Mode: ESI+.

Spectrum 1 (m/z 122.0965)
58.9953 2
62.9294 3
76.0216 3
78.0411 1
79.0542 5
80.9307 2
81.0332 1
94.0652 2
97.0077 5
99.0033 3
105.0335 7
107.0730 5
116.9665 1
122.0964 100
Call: C8H12N+; most likely C8H11N as [M+H]+. No structure assigned. RT = 415 s

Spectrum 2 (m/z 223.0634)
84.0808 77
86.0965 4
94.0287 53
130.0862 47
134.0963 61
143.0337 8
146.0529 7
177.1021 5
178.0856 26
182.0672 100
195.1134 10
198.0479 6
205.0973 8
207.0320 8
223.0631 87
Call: Likely siloxane background ion. This scan alone may not settle the call. RT = 402 s

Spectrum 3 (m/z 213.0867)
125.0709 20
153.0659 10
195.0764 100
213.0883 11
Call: [M+H]+ of C9H12N2O4; a weak lead is O=C(O)CC1NC(=O)C2CCCN2C1=O or something close to it. RT = 411 s.
Peaks:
m/z 213.0883 C9H13N2O4+ precursor
m/z 195.0764 C9H11N2O3+ loss of H2O
m/z 153.0659 C7H9N2O2+ loss of C2H4O2
m/z 125.0709 C6H9N2O+ loss of C3H4O3
Possible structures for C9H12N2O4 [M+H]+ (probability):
0.57 O=C(O)CC1NC(=O)C2CCCN2C1=O
0.43 not listed

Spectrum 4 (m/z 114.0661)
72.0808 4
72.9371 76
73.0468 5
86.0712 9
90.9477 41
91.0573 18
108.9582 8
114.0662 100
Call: Ion formula probably C4H8N3O+. Possibly formed in the source. Some main peaks are unassigned, so the spectrum may be mixed. RT = 405 s

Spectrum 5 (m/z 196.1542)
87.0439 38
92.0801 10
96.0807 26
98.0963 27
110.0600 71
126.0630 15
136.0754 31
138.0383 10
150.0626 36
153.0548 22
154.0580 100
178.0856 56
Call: No formula scored well. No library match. RT = 408 s

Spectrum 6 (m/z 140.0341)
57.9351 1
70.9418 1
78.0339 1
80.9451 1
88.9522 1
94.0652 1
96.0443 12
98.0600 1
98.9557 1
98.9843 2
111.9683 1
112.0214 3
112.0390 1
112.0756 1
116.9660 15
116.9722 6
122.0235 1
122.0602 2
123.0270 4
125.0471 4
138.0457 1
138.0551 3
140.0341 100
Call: C6H6NO3+; most likely C6H5NO3 as [M+H]+. No structure assigned. RT = 407 s

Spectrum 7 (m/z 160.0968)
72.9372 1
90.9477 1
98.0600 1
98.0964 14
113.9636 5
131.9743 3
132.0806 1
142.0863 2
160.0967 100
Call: C7H14NO3+; most likely C7H13NO3 as [M+H]+. No structure assigned. RT = 408 s.
Peaks:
m/z 160.0967 C7H14NO3+ precursor
m/z 142.0863 C7H12NO2+ loss of H2O
m/z 98.0964 C6H12N+ loss of CH2O3
m/z 98.0600 C5H8NO+ loss of C2H6O2
Possible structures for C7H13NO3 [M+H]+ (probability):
0.10 7-amino-3-oxoheptanoic acid, NCCCCC(=O)CC(=O)O
0.90 not listed

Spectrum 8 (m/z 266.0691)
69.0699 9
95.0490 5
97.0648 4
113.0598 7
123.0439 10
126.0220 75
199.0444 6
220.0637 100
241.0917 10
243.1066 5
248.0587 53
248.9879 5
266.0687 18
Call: C9H16NO6S+; most likely C9H15NO6S as [M+H]+. No structure assigned. RT = 413 s.
Peaks:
m/z 266.0687 C9H16NO6S+ precursor
m/z 248.0587 C9H14NO5S+ loss of H2O
m/z 220.0637 C8H14NO4S+ loss of CH2O2
m/z 126.0220 C2H8NO3S+
m/z 123.0439 C7H7O2+
m/z 113.0598 C6H9O2+
m/z 97.0648 C6H9O+
m/z 95.0490 C6H7O+
m/z 69.0699 C5H9+
Possible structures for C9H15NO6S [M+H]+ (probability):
0.10 O=C(O)CC=CCCC(=O)NCCS(=O)(=O)O (in silico)
0.90 not listed

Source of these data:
Sample origin: Homo sapiens
Treatment: nonsmokers
Material: urine
Method: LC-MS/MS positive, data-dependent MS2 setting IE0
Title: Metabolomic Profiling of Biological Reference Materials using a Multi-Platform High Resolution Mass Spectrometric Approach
